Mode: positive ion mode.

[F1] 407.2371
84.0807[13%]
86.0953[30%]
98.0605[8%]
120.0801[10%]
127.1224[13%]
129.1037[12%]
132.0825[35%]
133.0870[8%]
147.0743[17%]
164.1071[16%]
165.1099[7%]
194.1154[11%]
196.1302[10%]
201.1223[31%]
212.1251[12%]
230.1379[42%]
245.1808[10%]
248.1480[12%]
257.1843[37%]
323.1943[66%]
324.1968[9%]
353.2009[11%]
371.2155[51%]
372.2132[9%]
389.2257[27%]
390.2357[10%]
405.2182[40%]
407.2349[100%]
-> Precursor loses H2O to 389.2257, 2 H2O to 371.2155. Best ion formula, uncertain: C18H35N2O8+. (p = 0.57). tR 133 s.

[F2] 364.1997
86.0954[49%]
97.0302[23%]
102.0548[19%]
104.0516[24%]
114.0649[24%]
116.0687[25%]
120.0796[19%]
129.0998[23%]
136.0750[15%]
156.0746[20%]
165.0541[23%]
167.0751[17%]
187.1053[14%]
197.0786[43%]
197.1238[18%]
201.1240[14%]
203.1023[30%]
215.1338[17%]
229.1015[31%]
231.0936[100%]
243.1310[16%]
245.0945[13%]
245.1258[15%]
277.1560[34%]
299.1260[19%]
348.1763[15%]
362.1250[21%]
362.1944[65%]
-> Fragments with one fitting formula: 116.0687 C5H10NO2+, 102.0548 C4H8NO2+, 86.0954 C5H12N+. Possible markers: 86.0954 (leucine or isoleucine immonium). No formula scored well. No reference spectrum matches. tR 119 s.

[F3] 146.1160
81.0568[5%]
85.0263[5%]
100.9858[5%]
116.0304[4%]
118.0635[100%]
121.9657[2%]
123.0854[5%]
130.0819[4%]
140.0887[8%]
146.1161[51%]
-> Best ion formula, uncertain: C7H16NO2+. A better scan would help confirm this. tR 112 s.

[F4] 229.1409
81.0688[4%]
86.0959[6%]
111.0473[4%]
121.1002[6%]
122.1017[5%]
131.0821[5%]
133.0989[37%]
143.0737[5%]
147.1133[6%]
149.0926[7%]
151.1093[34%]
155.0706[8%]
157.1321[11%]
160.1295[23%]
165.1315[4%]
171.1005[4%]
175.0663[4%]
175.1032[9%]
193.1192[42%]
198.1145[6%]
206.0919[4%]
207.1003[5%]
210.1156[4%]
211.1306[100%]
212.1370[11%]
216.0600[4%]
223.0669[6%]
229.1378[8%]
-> Precursor loses H2O to 211.1306, 2 H2O to 193.1192. Best ion formula, uncertain: C12H21O4+. Another ion of the same compound would help confirm this. (p = 0.81). tR 162 s.

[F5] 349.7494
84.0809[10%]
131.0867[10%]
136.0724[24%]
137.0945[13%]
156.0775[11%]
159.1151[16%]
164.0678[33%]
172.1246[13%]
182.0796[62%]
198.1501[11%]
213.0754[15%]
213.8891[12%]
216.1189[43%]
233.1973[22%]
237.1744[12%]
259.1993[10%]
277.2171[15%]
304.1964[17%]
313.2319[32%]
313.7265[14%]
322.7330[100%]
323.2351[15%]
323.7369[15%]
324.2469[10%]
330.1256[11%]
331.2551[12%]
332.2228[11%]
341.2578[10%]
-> Precursor loses 2 H2O to 313.7265. Fragments with one fitting formula: 84.0809 C5H10N+. No formula scored well. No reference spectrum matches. tR 233 s.

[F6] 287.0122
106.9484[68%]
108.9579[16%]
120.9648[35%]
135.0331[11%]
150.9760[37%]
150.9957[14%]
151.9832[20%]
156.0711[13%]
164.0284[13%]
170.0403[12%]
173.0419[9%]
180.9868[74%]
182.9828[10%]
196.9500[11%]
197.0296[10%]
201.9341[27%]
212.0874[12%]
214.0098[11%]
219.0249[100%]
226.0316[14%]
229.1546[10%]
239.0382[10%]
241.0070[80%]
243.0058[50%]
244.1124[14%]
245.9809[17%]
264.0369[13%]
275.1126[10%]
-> Precursor loses CH2O2 to 241.0070, C6H12O6 to 106.9484. Ranked ion formulas (unconfirmed): C10H11N2O4S2+, score 0.15. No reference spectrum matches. tR 17 s.

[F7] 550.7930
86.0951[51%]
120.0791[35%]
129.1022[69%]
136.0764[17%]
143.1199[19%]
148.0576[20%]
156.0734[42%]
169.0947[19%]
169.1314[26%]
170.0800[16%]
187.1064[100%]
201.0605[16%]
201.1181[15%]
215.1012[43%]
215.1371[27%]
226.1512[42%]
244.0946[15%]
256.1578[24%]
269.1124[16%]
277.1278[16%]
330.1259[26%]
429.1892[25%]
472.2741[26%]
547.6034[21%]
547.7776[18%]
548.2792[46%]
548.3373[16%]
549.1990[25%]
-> Fragments with one fitting formula: 129.1022 C6H13N2O+, 86.0951 C5H12N+. Possible markers: 86.0951 (leucine or isoleucine immonium). No formula scored well. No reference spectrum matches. tR 183 s.

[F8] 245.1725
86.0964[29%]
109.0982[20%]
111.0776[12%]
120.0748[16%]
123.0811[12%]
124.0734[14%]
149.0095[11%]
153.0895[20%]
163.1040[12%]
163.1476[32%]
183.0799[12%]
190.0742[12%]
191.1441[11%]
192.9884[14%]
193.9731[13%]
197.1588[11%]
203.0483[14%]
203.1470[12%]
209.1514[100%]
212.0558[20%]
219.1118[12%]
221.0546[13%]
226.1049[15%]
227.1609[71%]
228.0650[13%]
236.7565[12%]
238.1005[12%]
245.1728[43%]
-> Precursor loses H2O to 227.1609, 2 H2O to 209.1514. Fragments with one fitting formula: 86.0964 C5H12N+. Possible markers: 86.0964 (leucine or isoleucine immonium). No formula scored well. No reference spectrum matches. tR 173 s.

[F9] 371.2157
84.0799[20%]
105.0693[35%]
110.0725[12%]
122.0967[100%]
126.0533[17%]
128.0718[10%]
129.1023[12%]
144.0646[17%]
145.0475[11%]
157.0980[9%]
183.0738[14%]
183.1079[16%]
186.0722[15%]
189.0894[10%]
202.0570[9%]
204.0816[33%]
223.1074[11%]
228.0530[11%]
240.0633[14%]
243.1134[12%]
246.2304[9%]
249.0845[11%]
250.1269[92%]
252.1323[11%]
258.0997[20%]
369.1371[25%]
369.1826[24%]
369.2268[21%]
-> Fragments with one fitting formula: 122.0967 C8H12N+, 105.0693 C8H9+, 84.0799 C5H10N+. Possible markers: 84.0799 (lysine or pipecolate immonium). No formula scored well. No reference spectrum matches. tR 97 s.

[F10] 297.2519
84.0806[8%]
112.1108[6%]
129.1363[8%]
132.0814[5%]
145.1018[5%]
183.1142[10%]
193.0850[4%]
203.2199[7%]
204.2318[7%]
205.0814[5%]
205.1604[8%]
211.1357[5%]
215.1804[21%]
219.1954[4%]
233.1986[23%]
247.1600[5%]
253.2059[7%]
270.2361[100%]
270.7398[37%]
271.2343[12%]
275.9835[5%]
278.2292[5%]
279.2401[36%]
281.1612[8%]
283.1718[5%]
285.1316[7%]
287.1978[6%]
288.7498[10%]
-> Precursor loses H2O to 279.2401. Fragments with one fitting formula: 129.1363 C7H17N2+, 112.1108 C7H14N+, 84.0806 C5H10N+. No formula scored well. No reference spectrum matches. tR 216 s.

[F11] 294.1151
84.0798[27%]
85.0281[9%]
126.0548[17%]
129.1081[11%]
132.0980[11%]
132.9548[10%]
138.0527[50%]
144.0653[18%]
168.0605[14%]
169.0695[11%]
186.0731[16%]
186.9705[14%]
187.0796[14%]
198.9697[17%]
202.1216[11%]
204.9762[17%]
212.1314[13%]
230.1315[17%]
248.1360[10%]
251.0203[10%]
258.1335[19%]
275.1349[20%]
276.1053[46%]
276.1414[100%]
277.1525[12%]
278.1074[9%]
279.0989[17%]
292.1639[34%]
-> Precursor loses H2O to 276.1053. Fragments with one fitting formula: 85.0281 C4H5O2+, 84.0798 C5H10N+. Possible markers: 84.0798 (lysine or pipecolate immonium). No formula scored well. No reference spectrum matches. tR 49 s.

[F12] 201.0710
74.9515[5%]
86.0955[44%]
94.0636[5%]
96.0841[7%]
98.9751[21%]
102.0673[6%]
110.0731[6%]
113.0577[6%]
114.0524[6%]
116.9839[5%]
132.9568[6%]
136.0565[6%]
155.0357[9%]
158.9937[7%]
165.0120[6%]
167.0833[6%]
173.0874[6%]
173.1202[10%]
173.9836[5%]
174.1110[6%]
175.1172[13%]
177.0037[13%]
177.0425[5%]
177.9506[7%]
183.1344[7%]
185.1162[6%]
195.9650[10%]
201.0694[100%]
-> Precursor loses H2S to 167.0833. No formula scored well. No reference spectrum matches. tR 48 s.

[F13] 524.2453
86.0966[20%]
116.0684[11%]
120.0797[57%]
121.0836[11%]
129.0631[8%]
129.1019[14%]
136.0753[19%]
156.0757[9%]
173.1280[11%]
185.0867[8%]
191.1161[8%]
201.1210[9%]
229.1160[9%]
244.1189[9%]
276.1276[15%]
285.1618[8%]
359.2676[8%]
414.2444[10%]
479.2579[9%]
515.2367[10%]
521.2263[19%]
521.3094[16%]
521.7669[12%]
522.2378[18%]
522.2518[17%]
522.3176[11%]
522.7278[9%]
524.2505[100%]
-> Fragments with one fitting formula: 120.0797 C8H10N+, 116.0684 C5H10NO2+, 86.0966 C5H12N+. Possible markers: 120.0797 (phenylalanine immonium), 86.0966 (leucine or isoleucine immonium). No formula scored well. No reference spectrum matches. tR 132 s.

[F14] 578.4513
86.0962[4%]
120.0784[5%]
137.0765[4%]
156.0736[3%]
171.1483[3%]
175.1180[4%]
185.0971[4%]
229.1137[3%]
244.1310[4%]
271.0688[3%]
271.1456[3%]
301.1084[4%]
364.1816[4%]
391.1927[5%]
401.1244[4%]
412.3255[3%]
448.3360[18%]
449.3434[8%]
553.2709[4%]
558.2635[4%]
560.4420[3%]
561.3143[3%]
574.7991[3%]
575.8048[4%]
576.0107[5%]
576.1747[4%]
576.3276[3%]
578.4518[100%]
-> Precursor loses H2O to 560.4420. Fragments with one fitting formula: 86.0962 C5H12N+. Possible markers: 86.0962 (leucine or isoleucine immonium). No formula scored well. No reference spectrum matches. tR 233 s.

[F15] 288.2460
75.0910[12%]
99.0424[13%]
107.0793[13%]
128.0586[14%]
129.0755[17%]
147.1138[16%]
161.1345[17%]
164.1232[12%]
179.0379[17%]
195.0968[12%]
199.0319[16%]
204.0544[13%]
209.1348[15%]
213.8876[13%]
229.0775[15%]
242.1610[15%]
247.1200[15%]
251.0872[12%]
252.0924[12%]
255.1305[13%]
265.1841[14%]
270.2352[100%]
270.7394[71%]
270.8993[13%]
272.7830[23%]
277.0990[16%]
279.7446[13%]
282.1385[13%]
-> Precursor loses H2O to 270.2352. Fragments with one fitting formula: 75.0910 C3H11N2+. No formula scored well. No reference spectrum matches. tR 217 s.

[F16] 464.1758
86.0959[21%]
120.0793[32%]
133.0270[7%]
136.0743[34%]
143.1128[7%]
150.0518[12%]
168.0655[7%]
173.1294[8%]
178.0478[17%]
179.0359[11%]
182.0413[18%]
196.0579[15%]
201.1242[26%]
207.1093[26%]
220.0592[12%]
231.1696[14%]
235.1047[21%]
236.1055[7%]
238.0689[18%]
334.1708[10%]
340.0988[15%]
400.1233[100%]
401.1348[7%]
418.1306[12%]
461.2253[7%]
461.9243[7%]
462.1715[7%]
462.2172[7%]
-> Precursor loses C2H6O to 418.1306. Fragments with one fitting formula: 86.0959 C5H12N+. Possible markers: 86.0959 (leucine or isoleucine immonium). No formula scored well. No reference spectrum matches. tR 168 s.

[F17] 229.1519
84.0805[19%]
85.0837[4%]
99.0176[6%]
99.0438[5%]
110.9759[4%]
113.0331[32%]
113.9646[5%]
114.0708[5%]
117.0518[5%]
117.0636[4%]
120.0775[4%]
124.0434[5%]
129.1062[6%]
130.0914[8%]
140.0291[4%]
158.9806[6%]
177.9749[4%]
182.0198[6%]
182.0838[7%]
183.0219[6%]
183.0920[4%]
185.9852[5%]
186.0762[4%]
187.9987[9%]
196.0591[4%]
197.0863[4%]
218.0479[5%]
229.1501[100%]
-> Fragments with one fitting formula: 117.0636 C4H9N2O2+. No formula scored well. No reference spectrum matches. tR 51 s.

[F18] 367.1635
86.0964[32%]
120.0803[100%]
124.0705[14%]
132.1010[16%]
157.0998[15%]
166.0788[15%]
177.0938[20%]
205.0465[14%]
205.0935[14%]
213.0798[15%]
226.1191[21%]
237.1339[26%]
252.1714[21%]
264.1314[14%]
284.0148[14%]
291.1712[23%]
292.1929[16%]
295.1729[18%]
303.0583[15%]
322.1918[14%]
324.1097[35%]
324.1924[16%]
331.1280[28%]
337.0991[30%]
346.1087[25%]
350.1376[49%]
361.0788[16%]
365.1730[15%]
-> Precursor loses NH3 to 350.1376. Best ion formula, uncertain: C21H23N2O4+. (p = 0.71). tR 187 s.

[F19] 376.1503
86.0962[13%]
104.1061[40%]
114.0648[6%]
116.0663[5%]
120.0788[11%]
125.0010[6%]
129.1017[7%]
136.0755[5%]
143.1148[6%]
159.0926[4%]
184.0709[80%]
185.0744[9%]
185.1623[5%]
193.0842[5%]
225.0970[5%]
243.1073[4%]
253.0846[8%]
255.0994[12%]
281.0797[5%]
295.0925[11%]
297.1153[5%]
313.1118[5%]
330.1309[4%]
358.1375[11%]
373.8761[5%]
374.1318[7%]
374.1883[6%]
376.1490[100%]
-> Precursor loses H2O to 358.1375. Fragments with one fitting formula: 104.1061 C5H14NO+, 86.0962 C5H12N+. Possible markers: 104.1061 (choline). Ranked ion formulas (unconfirmed): C15H26N3O6S+, score 0.27. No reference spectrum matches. tR 137 s.

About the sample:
Organism or sample type: Mus musculus
Acquired on: maXis
Preparation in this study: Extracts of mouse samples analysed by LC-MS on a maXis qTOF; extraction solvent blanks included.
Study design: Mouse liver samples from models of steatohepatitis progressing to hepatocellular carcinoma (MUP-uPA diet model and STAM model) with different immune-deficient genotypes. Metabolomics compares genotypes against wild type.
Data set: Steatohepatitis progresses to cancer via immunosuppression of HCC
Keywords: HCC, NAFLD, NASH
Repository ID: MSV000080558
